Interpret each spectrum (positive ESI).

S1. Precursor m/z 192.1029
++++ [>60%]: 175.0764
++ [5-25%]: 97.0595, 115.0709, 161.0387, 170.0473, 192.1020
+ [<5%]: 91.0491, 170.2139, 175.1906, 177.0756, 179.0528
Best ion formula, uncertain: C8H18NO2S+. (p = 0.72). Retention time: 2.2 min.
Annotated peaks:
- 175.0764: C8H15O2S+

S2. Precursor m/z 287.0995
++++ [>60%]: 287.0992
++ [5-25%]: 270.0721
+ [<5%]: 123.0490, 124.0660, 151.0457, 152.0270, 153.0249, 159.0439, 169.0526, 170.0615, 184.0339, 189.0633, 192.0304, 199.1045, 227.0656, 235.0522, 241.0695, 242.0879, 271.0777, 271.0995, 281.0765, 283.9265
Likely Phenylacetylglutamine, NC(=O)CCC(NC(=O)Cc1ccccc1)C(=O)O or a close isomer (C13H16N2O4, [M+Na]+). Likely class: Carboxylic acids and derivatives. (p = 0.82). Retention time: 2.2 min.
Chance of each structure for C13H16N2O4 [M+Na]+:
- Phenylacetylglutamine, NC(=O)CCC(NC(=O)Cc1ccccc1)C(=O)O: 0.34
- none of these: 0.66
Annotated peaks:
- 287.0992: C13H16N2NaO4+ (precursor)
- 270.0721: C13H13NNaO4+
- 227.0656: C12H12NaO3+
- 159.0439: C10H7O2+
- 153.0249: C4H6N2NaO3+
- 151.0457: C5H8N2NaO2+

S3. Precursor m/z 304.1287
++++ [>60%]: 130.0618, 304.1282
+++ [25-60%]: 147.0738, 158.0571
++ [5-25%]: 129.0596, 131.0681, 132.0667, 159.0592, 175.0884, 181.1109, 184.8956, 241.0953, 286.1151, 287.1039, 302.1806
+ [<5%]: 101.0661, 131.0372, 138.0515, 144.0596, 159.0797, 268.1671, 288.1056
[M+H]+ of C15H17N3O4; best candidate, uncertain: indol-3-ylacetylglutamine, NC(=O)CCC(NC(=O)Cc1c[nH]c2ccccc12)C(=O)O. Likely class: Carboxylic acids and derivatives. (p = 0.63). Retention time: 2.4 min.
Chance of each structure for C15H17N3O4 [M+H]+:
- indol-3-ylacetylglutamine, NC(=O)CCC(NC(=O)Cc1c[nH]c2ccccc12)C(=O)O: 0.63
- NC(=O)CCC(NC(=O)Cc1cc2ccccc2[nH]1)C(=O)O: 0.05
- none of these: 0.32
Annotated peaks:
- 304.1282: C15H18N3O4+ (precursor)
- 287.1039: C15H15N2O4+
- 286.1151: C15H16N3O3+
- 241.0953: C14H13N2O2+
- 159.0797: C11H11O+

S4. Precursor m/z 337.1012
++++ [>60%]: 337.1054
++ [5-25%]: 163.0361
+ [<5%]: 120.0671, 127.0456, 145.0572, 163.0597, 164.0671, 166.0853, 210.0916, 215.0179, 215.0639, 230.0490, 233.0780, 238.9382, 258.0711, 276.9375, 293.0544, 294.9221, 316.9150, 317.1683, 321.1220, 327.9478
[M+Na]+ of C18H18O5, probably Diethylene glycol dibenzoate, O=C(OCCOCCOC(=O)c1ccccc1)c1ccccc1. Another ion of the same compound would help confirm this. (p = 0.74). Retention time: 1.9 min.
Annotated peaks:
- 337.1054: C18H18NaO5+ (precursor)
- 163.0597: C6H11O5+
- 163.0361: C7H8NaO3+

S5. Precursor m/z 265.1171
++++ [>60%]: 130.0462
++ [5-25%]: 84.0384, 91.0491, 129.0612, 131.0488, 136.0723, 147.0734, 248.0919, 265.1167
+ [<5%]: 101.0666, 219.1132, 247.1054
Phenylacetylglutamine, NC(=O)CCC(NC(=O)Cc1ccccc1)C(=O)O; C13H16N2O4, [M+H]+. No standard was run. Much of the strong signal is not assigned to this ion. Retention time: 2.2 min.

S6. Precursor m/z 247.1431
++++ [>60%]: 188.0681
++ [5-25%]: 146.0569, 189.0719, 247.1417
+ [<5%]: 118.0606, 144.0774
Best ion formula, uncertain: C14H19N2O2+. This scan alone may not settle the call. (p = 0.88). Retention time: 2.0 min.
Annotated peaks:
- 247.1417: C14H19N2O2+ (precursor)
- 188.0681: C11H10NO2+

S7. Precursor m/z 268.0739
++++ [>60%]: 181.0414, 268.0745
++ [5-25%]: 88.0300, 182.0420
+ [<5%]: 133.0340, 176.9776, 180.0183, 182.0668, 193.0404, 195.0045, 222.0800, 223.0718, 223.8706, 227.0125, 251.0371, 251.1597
[M+H]+ of C11H13N3O3S; best candidate, uncertain: COc1ccc2nc(SCC(N)C(=O)O)[nH]c2c1. (p = 0.68). Retention time: 1.5 min.
Chance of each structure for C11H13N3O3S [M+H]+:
- COc1ccc2nc(SCC(N)C(=O)O)[nH]c2c1: 0.68
- none of these: 0.32
Annotated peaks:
- 268.0745: C11H14N3O3S+ (precursor)
- 181.0414: C8H9N2OS+

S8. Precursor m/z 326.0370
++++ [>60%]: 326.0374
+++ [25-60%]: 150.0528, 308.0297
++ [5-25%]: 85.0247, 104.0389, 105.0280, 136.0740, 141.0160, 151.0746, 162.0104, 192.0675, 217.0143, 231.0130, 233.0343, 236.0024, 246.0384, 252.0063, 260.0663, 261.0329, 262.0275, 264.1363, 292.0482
[M+H]+ of C11H11N5O3S2, probably Urothion, CSc1c(C(O)CO)sc2nc3nc(N)[nH]c(=O)c3nc12. (p = 0.82). Retention time: 2.1 min.
Chance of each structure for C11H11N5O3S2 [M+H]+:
- Urothion, CSc1c(C(O)CO)sc2nc3nc(N)[nH]c(=O)c3nc12: 0.82
- none of these: 0.18
Annotated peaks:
- 326.0374: C11H12N5O3S2+ (precursor)
- 292.0482: C11H10N5O3S+
- 162.0104: C7H4N3S+
- 136.0740: C8H10NO+
- 105.0280: C2H5N2O3+

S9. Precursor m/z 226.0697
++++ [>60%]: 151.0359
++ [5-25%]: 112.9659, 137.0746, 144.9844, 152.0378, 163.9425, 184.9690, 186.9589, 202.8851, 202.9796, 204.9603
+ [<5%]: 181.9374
Ion formula C10H12NO5+; adduct and structure open. This scan alone may not settle the call. Much of the strong signal is not assigned to this ion. Retention time: 1.7 min.

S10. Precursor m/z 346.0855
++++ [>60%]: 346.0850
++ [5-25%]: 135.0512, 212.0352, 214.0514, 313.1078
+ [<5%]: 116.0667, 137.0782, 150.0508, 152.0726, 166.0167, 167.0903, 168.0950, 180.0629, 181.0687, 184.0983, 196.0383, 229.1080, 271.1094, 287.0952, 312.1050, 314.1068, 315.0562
C16H16N3O4S+; most likely C16H15N3O4S as [M+H]+. No structure assigned. Likely class: Benzimidazoles. This scan alone may not settle the call. (p = 0.91). Retention time: 2.2 min.
Chance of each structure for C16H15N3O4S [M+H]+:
- COc1c(C(=O)O)cnc(CSc2nc3ccc(O)cc3[nH]2)c1C (in silico): 0.17
- none of these: 0.83
Annotated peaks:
- 346.0850: C16H16N3O4S+ (precursor)
- 271.1094: C15H15N2O3+
- 214.0514: C9H12NO3S+
- 181.0687: C10H13OS+
- 180.0629: C9H10NO3+
- 166.0167: C4H8NO4S+
- 150.0508: C3H8N3O4+

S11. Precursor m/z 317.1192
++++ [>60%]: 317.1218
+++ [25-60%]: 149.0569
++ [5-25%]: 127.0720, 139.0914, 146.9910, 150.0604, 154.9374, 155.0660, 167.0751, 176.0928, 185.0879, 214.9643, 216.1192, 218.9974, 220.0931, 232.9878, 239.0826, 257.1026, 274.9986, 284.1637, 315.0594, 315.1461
Best ion formula, uncertain: C14H21O8+. This scan alone may not settle the call. Retention time: 2.1 min.

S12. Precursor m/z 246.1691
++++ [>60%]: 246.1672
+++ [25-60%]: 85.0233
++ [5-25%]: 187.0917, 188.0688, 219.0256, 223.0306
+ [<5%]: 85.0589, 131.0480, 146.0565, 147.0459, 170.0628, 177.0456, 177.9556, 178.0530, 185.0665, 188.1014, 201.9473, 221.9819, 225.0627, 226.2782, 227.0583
Best ion formula, uncertain: C12H24NO4+. Retention time: 2.1 min.

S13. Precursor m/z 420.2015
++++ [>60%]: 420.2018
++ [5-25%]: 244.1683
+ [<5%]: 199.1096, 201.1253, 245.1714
Tentatively O=C(O)C1OC(Oc2ccc3c(c2)C24CCCCC2C(C3)NCC4)C(O)C(O)C1O or a related isomer (C22H29NO7, [M+H]+). Likely class: Morphinans. (p = 0.68). Retention time: 2.1 min.
Chance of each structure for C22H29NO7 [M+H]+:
- O=C(O)C1OC(Oc2ccc3c(c2)C24CCCCC2C(C3)NCC4)C(O)C(O)C1O: 0.68
- O=C(O)C1OC(Oc2ccc3c(c2)C24CCNC(CC2)CC4CC3)C(O)C(O)C1O: 0.04
- none of these: 0.28
Annotated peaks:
- 420.2018: C22H30NO7+ (precursor)
- 244.1683: C16H22NO+
- 201.1253: C14H17O+
- 199.1096: C14H15O+

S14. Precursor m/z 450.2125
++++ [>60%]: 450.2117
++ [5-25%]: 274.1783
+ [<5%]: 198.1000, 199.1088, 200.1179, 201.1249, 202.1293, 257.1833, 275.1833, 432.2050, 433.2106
C23H32NO8+; most likely C23H31NO8 as [M+H]+. No structure assigned. (p = 0.81). Retention time: 2.2 min.
Chance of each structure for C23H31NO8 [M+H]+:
- C[N+]1([O-])CCC23CCCCC2C1Cc1ccc(OC2OC(C(=O)O)C(O)C(O)C2O)cc13 (in silico): 0.11
- CN1CCC23CCCCC2C1C(O)c1ccc(OC2OC(C(=O)O)C(O)C(O)C2O)cc13: 0.11
- none of these: 0.78
Annotated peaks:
- 450.2117: C23H32NO8+ (precursor)
- 274.1783: C17H24NO2+
- 201.1249: C14H17O+
- 199.1088: C14H15O+

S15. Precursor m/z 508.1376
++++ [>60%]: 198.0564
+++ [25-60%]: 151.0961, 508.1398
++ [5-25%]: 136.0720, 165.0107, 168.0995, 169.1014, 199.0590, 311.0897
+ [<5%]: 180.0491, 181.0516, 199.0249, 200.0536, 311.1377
Best ion formula, uncertain: C22H26N3O9S+. (p = 0.54). Retention time: 2.1 min.
Chance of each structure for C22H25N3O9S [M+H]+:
- COc1c(C)cnc(CS(=O)c2nc3ccc(OC4OC(C(=O)O)C(O)C(O)C4O)cc3[nH]2)c1C (in silico): 0.14
- none of these: 0.86
Annotated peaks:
- 508.1398: C22H26N3O9S+ (precursor)
- 198.0564: C9H12NO2S+
- 180.0491: C5H10NO6+
- 168.0995: C9H14NO2+
- 165.0107: C7H5N2OS+
- 151.0961: C6H15O4+
- 136.0720: C3H10N3O3+

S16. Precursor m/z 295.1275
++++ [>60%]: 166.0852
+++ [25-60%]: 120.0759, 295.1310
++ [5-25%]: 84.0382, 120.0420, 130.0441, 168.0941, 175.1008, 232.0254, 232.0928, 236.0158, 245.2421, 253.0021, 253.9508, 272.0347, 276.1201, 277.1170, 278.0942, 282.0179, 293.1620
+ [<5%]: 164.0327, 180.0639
[M+H]+ of C14H18N2O5; best candidate, uncertain: Glutamylphenylalanine, NC(CCC(=O)NC(Cc1ccccc1)C(=O)O)C(=O)O. Likely class: Carboxylic acids and derivatives. (p = 0.58). Retention time: 2.0 min.
Chance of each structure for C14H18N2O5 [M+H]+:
- Glutamylphenylalanine, NC(CCC(=O)NC(Cc1ccccc1)C(=O)O)C(=O)O: 0.58
- none of these: 0.42
Annotated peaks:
- 295.1310: C14H19N2O5+ (precursor)
- 277.1170: C14H17N2O4+
- 180.0639: C9H10NO3+
- 166.0852: C9H12NO2+
- 164.0327: C8H6NO3+

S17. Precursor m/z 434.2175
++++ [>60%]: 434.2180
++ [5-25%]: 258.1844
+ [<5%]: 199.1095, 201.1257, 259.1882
Tentatively dextrorphan O-glucuronide, CN1CCC23CCCCC2C1Cc1ccc(OC2OC(C(=O)O)C(O)C(O)C2O)cc13 or a related isomer (C23H31NO7, [M+H]+). Likely class: Morphinans. (p = 0.68). Retention time: 2.1 min.
Chance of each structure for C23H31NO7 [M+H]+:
- dextrorphan O-glucuronide, CN1CCC23CCCCC2C1Cc1ccc(OC2OC(C(=O)O)C(O)C(O)C2O)cc13: 0.68
- C[N+]1(C2OC(C(=O)[O-])C(O)C(O)C2O)CCC23CCCCC2C1Cc1ccc(O)cc13 (in silico): 0.03
- none of these: 0.29
Annotated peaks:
- 434.2180: C23H32NO7+ (precursor)
- 258.1844: C17H24NO+
- 201.1257: C14H17O+
- 199.1095: C14H15O+

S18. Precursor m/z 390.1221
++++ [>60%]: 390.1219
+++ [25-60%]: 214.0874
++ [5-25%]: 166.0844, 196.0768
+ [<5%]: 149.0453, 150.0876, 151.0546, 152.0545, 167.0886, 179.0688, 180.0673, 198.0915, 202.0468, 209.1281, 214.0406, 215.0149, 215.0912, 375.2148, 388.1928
C16H24NO8S+; most likely C16H24NO8S as [M]+. No structure assigned. This scan alone may not settle the call. (p = 0.71). Retention time: 2.0 min.
Chance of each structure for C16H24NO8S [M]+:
- COc1cc(C=CC(=O)OCC[N+](C)(C)C)cc(OC)c1OS(=O)(=O)O (in silico): 0.12
- none of these: 0.88
Annotated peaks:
- 390.1219: C16H24NO8S+ (precursor)
- 214.0874: C10H16NO2S+
- 180.0673: C6H14NO3S+
- 179.0688: C10H11O3+
- 166.0844: C9H12NO2+

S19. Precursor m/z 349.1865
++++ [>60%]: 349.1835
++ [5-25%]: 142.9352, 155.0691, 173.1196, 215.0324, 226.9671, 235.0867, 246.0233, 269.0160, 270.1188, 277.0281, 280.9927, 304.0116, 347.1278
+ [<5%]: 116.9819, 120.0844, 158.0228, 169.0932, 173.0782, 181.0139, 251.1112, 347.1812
Best ion formula, uncertain: C14H30NaO8+. Another ion of the same compound would help confirm this. Retention time: 2.3 min.

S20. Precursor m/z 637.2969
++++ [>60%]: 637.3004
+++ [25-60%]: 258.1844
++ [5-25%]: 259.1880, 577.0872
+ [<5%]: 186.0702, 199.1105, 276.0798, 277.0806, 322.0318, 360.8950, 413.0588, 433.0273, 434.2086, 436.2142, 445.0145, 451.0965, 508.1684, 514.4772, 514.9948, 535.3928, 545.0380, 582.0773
C31H45N2O12+; most likely C31H44N2O12 as [M+H]+. No structure assigned. Likely class: Morphinans. This scan alone may not settle the call. (p = 0.92). Retention time: 2.2 min.
Annotated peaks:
- 637.3004: C31H45N2O12+ (precursor)
- 451.0965: C19H19N2O11+
- 436.2142: C19H34NO10+
- 277.0806: C13H13N2O5+
- 258.1844: C17H24NO+
- 199.1105: C14H15O+

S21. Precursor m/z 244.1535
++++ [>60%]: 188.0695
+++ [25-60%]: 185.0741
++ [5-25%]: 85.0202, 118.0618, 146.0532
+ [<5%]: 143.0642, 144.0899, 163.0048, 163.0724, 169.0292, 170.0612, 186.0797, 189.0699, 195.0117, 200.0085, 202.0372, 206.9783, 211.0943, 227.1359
Ion formula C12H22NO4+; adduct and structure open. This scan alone may not settle the call. Much of the strong signal is not assigned to this ion. Retention time: 2.0 min.

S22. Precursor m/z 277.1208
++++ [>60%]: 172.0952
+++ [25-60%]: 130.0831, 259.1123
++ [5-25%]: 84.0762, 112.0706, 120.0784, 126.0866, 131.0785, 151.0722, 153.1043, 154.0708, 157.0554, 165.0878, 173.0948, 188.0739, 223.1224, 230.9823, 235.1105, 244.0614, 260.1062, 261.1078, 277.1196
Best ion formula, uncertain: C11H21N2O4S+. (p = 0.66). Retention time: 2.3 min.
Annotated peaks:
- 277.1196: C11H21N2O4S+ (precursor)
- 259.1123: C11H19N2O3S+
- 235.1105: C9H19N2O3S+
- 188.0739: C8H14NO2S+
- 172.0952: C8H14NO3+
- 165.0878: C5H13N2O4+
- 151.0722: C4H11N2O4+

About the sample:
Species: Homo sapiens
Mass spectrometer: maXis
This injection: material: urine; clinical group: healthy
Dataset: DrugMetabolism
